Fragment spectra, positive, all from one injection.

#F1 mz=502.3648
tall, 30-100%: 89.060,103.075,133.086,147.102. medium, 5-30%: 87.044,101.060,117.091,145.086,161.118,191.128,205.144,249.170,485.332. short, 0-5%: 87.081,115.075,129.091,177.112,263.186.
Small ions: 161.118 C8H17O3+, 147.102 C7H15O3+, 145.086 C7H13O3+, 133.086 C6H13O3+, 117.091 C6H13O2+, 103.075 C5H11O2+, 101.060 C5H9O2+, 89.060 C4H9O2+, 87.044 C4H7O2+. Often a marker: 133.086 (polyethylene glycol unit), 89.060 (polyethylene glycol unit); isomers are possible. tR 3.1 min.

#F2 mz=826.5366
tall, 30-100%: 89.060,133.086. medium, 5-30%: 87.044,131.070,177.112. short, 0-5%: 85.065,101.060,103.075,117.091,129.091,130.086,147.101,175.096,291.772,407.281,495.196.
Ion C37H80NO18+, likely [M+NH4]+ of C37H76O18; structure open. Likely class: Organooxygen compounds. tR 3.1 min.
Annotated peaks: 177.112 = C8H17O4+ | 147.101 = C7H15O3+ | 133.086 = C6H13O3+ | 131.070 = C6H11O3+ | 129.091 = C7H13O2+ | 103.075 = C5H11O2+ | 89.060 = C4H9O2+ | 87.044 = C4H7O2+
Structure candidates for C37H76O18 [M+NH4]+, most likely first: CCCOCCOCCOCCOCCOCCOCCOCCOCCOCCOCCOCCOCCOCCOCCOCCOCCOCCO, p=0.30 | not listed, p=0.70

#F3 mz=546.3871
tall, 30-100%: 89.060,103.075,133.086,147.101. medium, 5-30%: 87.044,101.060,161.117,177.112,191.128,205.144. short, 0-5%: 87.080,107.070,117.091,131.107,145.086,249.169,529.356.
Tentative composition C25H56NO11+. Likely class: Organooxygen compounds. tR 3.2 min.
Annotated peaks: 205.144 = C10H21O4+ | 191.128 = C9H19O4+ | 177.112 = C8H17O4+ | 161.117 = C8H17O3+ | 147.101 = C7H15O3+ | 145.086 = C7H13O3+ | 133.086 = C6H13O3+ | 103.075 = C5H11O2+ | 101.060 = C5H9O2+ | 89.060 = C4H9O2+ | 87.044 = C4H7O2+
Structure candidates for C25H52O11 [M+NH4]+, most likely first: CCCCOCCOCCOCCOCCOCCOCCOCCOCCOCCOCCOC, p=0.24 | not listed, p=0.76

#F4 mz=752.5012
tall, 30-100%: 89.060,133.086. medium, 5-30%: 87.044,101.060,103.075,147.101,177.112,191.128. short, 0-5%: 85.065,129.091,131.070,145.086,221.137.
Ion C34H74NO16+, likely [M+NH4]+ of C34H70O16; structure open. Likely class: Organooxygen compounds. tR 3.2 min.
Annotated peaks: 191.128 = C9H19O4+ | 177.112 = C8H17O4+ | 147.101 = C7H15O3+ | 133.086 = C6H13O3+ | 103.075 = C5H11O2+ | 101.060 = C5H9O2+ | 89.060 = C4H9O2+ | 87.044 = C4H7O2+

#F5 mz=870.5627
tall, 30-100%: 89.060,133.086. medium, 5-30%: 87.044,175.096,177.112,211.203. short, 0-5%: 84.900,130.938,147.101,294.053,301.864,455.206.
Tentative composition C39H84NO19+. tR 3.2 min.
Annotated peaks: 455.206 = C26H31O7+ | 177.112 = C8H17O4+ | 175.096 = C8H15O4+ | 147.101 = C7H15O3+ | 133.086 = C6H13O3+ | 89.060 = C4H9O2+ | 87.044 = C4H7O2+
Structure candidates for C39H80O19 [M+NH4]+, most likely first: CCCOCCOCCOCCOCCOCCOCCOCCOCCOCCOCCOCCOCCOCCOCCOCCOCCOCCOCCO, p=0.09 | COCCOCCOCCOCCOCC(CCOCCOCCOCCOCCO)(CCOCCOCCOCCOCCO)COCCOCCOCCOC, p=0.04 | not listed, p=0.87

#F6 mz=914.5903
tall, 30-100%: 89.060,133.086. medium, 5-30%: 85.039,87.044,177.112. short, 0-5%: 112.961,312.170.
Tentative composition C41H88NO20+. tR 3.2 min.
Annotated peaks: 177.112 = C8H17O4+ | 133.086 = C6H13O3+ | 89.060 = C4H9O2+ | 87.044 = C4H7O2+
Structure candidates for C41H84O20 [M+NH4]+, most likely first: CCCOCCOCCOCCOCCOCCOCCOCCOCCOCCOCCOCCOCCOCCOCCOCCOCCOCCOCCOCCO, p=0.24 | not listed, p=0.76

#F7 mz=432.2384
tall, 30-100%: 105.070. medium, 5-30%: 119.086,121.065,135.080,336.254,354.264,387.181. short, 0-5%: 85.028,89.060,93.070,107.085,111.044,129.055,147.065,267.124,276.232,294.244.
Tentative composition C24H34NO6+. tR 3.2 min.
Annotated peaks: 387.181 = C22H27O6+ (C2H7N lost) | 135.080 = C9H11O+ | 121.065 = C8H9O+ | 119.086 = C9H11+ | 105.070 = C8H9+

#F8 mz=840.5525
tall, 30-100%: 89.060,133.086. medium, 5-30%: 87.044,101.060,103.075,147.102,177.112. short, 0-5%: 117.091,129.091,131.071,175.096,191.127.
Tentative composition C38H82NO18+. tR 3.3 min.
Annotated peaks: 177.112 = C8H17O4+ | 147.102 = C7H15O3+ | 133.086 = C6H13O3+ | 131.071 = C6H11O3+ | 103.075 = C5H11O2+ | 101.060 = C5H9O2+ | 89.060 = C4H9O2+ | 87.044 = C4H7O2+

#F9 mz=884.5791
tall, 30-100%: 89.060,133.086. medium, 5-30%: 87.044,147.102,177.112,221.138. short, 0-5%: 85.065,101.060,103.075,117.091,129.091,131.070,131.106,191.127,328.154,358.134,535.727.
Small ions: 147.102 C7H15O3+, 133.086 C6H13O3+, 89.060 C4H9O2+, 87.044 C4H7O2+. Often a marker: 133.086 (polyethylene glycol unit), 89.060 (polyethylene glycol unit); isomers are possible. tR 3.3 min.

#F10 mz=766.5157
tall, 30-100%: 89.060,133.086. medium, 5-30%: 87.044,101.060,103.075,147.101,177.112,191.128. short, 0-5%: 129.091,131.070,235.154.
Ion C35H76NO16+, likely [M+NH4]+ of C35H72O16; structure open. Likely class: Organooxygen compounds. tR 3.4 min.
Annotated peaks: 191.128 = C9H19O4+ | 177.112 = C8H17O4+ | 147.101 = C7H15O3+ | 133.086 = C6H13O3+ | 103.075 = C5H11O2+ | 101.060 = C5H9O2+ | 89.060 = C4H9O2+ | 87.044 = C4H7O2+

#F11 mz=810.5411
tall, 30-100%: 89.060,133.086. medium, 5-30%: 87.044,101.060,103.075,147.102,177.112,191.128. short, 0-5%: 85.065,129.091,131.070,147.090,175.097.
Small ions: 147.102 C7H15O3+, 133.086 C6H13O3+, 103.075 C5H11O2+, 101.060 C5H9O2+, 89.060 C4H9O2+, 87.044 C4H7O2+. Often a marker: 133.086 (polyethylene glycol unit), 89.060 (polyethylene glycol unit); isomers are possible. tR 3.4 min.

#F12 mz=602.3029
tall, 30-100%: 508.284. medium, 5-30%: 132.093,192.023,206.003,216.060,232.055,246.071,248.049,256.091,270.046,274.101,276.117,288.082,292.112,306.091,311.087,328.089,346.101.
Ranked ion formulas (unconfirmed): C33H45N3NaO4S+, score 0.08. tR 3.4 min.

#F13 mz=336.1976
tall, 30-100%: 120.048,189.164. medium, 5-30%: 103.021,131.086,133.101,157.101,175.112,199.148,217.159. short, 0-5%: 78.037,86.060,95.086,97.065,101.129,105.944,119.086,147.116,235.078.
Small ions: 157.101 C12H13+, 133.101 C10H13+, 131.086 C10H11+. Ranked ion formulas (unconfirmed): C17H31NNaO2S+, score 0.14. tR 3.4 min.

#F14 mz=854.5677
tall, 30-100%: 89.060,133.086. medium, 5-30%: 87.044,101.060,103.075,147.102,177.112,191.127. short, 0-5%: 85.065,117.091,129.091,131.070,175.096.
Small ions: 147.102 C7H15O3+, 133.086 C6H13O3+, 103.075 C5H11O2+, 101.060 C5H9O2+, 89.060 C4H9O2+, 87.044 C4H7O2+. Often a marker: 133.086 (polyethylene glycol unit), 89.060 (polyethylene glycol unit); isomers are possible. tR 3.4 min.

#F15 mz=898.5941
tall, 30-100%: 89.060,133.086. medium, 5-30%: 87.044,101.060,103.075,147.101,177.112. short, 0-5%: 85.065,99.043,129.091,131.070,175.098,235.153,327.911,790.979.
Small ions: 133.086 C6H13O3+, 103.075 C5H11O2+, 101.060 C5H9O2+, 89.060 C4H9O2+, 87.044 C4H7O2+. Often a marker: 133.086 (polyethylene glycol unit), 89.060 (polyethylene glycol unit); isomers are possible. tR 3.5 min.

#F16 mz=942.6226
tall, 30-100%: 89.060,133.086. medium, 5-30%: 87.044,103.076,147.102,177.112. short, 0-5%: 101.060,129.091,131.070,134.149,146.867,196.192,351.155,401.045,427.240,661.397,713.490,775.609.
Small ions: 147.102 C7H15O3+, 133.086 C6H13O3+, 103.076 C5H11O2+, 89.060 C4H9O2+, 87.044 C4H7O2+. Often a marker: 133.086 (polyethylene glycol unit), 89.060 (polyethylene glycol unit); isomers are possible. tR 3.5 min.

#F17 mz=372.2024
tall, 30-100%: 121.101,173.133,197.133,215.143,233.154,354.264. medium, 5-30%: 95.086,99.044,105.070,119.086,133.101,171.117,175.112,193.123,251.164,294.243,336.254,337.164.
Ion C18H30NO7+, likely [M+NH4]+ of C18H26O7; structure open. tR 3.6 min.
Annotated peaks: 337.164 = C18H25O6+ (H2O + NH3 lost) | 251.164 = C15H23O3+ | 233.154 = C15H21O2+ | 215.143 = C15H19O+ | 197.133 = C15H17+ | 193.123 = C12H17O2+ | 175.112 = C12H15O+ | 173.133 = C13H17+ | 171.117 = C13H15+ | 133.101 = C10H13+ | 121.101 = C9H13+ | 119.086 = C9H11+ | 105.070 = C8H9+ | 99.044 = C5H7O2+ | 95.086 = C7H11+

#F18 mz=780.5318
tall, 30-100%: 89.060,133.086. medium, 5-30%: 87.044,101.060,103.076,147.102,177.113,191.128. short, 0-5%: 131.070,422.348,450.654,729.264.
Tentative composition C36H78NO16+. tR 3.6 min.
Annotated peaks: 191.128 = C9H19O4+ | 177.113 = C8H17O4+ | 147.102 = C7H15O3+ | 133.086 = C6H13O3+ | 103.076 = C5H11O2+ | 101.060 = C5H9O2+ | 89.060 = C4H9O2+ | 87.044 = C4H7O2+

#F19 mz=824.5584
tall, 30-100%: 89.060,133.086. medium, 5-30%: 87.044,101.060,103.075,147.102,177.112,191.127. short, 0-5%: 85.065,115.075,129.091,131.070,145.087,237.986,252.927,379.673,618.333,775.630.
Small ions: 147.102 C7H15O3+, 133.086 C6H13O3+, 103.075 C5H11O2+, 101.060 C5H9O2+, 89.060 C4H9O2+, 87.044 C4H7O2+. Often a marker: 133.086 (polyethylene glycol unit), 89.060 (polyethylene glycol unit); isomers are possible. tR 3.6 min.

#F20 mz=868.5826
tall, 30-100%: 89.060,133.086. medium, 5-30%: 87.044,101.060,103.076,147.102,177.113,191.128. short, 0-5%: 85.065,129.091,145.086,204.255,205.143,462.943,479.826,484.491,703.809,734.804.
Small ions: 147.102 C7H15O3+, 133.086 C6H13O3+, 103.076 C5H11O2+, 101.060 C5H9O2+, 89.060 C4H9O2+, 87.044 C4H7O2+. Often a marker: 133.086 (polyethylene glycol unit), 89.060 (polyethylene glycol unit); isomers are possible. tR 3.6 min.

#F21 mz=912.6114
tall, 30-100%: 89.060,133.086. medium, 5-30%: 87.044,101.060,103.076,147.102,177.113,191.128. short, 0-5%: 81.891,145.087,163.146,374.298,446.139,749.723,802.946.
Small ions: 147.102 C7H15O3+, 133.086 C6H13O3+, 103.076 C5H11O2+, 101.060 C5H9O2+, 89.060 C4H9O2+, 87.044 C4H7O2+. Often a marker: 133.086 (polyethylene glycol unit), 89.060 (polyethylene glycol unit); isomers are possible. tR 3.6 min.

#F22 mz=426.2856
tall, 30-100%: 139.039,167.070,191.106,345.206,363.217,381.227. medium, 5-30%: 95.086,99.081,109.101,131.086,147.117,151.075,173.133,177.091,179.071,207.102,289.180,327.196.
Ion C23H40NO6+, likely [M+NH4]+ of C23H36O6; structure open. tR 3.6 min.
Annotated peaks: 381.227 = C21H33O6+ (C2H7N lost) | 363.217 = C21H31O5+ (C2H9NO lost) | 345.206 = C21H29O4+ (C2H11NO2 lost) | 327.196 = C21H27O3+ (C2H13NO3 lost) | 207.102 = C12H15O3+ | 191.106 = C12H15O2+ | 179.071 = C10H11O3+ | 177.091 = C11H13O2+ | 173.133 = C13H17+ | 167.070 = C9H11O3+ | 151.075 = C9H11O2+ | 147.117 = C11H15+ | 139.039 = C7H7O3+ | 131.086 = C10H11+ | 109.101 = C8H13+ | 99.081 = C6H11O+ | 95.086 = C7H11+

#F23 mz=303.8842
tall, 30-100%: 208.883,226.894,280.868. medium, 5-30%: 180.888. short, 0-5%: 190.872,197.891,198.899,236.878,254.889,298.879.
Likely inorganic or metal-containing ion. tR 3.8 min.

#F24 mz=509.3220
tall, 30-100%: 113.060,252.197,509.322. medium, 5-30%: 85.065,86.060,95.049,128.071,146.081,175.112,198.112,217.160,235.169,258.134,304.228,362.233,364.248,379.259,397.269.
Ion C27H45N2O7+, likely [M+H]+ of C27H44N2O7; structure open. tR 3.8 min.
Annotated peaks: 509.322 = precursor | 397.269 = C21H37N2O5+ | 379.259 = C21H35N2O4+ | 364.248 = C21H34NO4+ | 362.233 = C21H32NO4+ | 258.134 = C12H20NO5+ | 252.197 = C15H26NO2+ | 235.169 = C15H23O2+ | 198.112 = C10H16NO3+ | 175.112 = C12H15O+ | 146.081 = C6H12NO3+ | 128.071 = C6H10NO2+ | 113.060 = C6H9O2+ | 95.049 = C6H7O+ | 86.060 = C4H8NO+ | 85.065 = C5H9O+

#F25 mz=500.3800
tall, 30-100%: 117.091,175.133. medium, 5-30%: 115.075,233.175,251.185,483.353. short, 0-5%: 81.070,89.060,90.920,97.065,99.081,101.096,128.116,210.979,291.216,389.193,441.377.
Likely PPG (8), CC(O)COC(C)COC(C)COC(C)COC(C)COC(C)COC(C)COC(C)CO (C24H50O9, [M+NH4]+). Likely class: Organooxygen compounds. tR 3.9 min.
Annotated peaks: 483.353 = C24H51O9+ (NH3 lost) | 251.185 = C12H27O5+ | 233.175 = C12H25O4+ | 175.133 = C9H19O3+ | 117.091 = C6H13O2+ | 115.075 = C6H11O2+ | 99.081 = C6H11O+
Structure candidates for C24H50O9 [M+NH4]+, most likely first: PPG (8), CC(O)COC(C)COC(C)COC(C)COC(C)COC(C)COC(C)COC(C)CO, p=0.77 | OCCCOCCCOCCCOCCCOCCCOCCCOCCCOCCCO, p=0.05 | CC(O)COC(C)COC(C)COC(C)COCC(C)OCC(C)OCC(C)OCC(C)O, p=0.04 | not listed, p=0.14

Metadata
Organism or sample type: Eutypa lata
Acquired on: Q Exactive
Study design: Untargeted metabolomics of Eutypa lata fungal culture extracts, examining siderophore production with and without added iron. Design compares cultures grown with iron addition to those without.
Preparation in this study: Fungal culture extracts analysed by LC-MS on a Q Exactive.
Extract: culture extract
Treatment: iron added
Study: Fungal siderophores with iron-addition
